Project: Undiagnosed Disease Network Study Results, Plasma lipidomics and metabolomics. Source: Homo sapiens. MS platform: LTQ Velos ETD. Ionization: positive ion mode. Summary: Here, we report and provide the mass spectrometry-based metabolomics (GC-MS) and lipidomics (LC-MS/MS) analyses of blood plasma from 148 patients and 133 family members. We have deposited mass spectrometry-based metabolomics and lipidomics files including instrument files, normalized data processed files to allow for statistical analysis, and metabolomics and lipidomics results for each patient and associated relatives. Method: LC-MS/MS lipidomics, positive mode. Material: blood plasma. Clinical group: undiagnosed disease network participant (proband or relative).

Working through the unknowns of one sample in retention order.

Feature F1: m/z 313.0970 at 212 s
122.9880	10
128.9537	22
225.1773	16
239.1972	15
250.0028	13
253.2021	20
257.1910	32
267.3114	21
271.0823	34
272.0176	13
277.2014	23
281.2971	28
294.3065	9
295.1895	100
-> No confident match or formula.

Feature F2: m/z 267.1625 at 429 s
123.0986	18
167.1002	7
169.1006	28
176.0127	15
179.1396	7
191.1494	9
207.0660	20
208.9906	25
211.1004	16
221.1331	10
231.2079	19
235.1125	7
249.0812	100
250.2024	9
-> Precursor loses C4H8 to 211.1004.

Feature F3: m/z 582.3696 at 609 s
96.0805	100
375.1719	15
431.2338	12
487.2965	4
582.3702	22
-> Low-mass fragments fit 96.0805 C6H10N+. Ranked ion formulas (unconfirmed): C35H53NO4P+ (score 0.24, explains 100%).

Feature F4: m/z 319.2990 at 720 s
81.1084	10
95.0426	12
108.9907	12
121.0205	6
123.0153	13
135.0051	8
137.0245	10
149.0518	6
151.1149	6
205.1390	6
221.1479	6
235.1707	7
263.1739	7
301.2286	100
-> The ion is C22H39O+. A better scan would help confirm this. Some main peaks are unassigned, so the spectrum may be mixed.

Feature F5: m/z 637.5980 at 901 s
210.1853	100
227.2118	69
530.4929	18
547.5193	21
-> Ranked ion formulas (unconfirmed): C38H77N4O3+ (score 0.10, explains 69%).
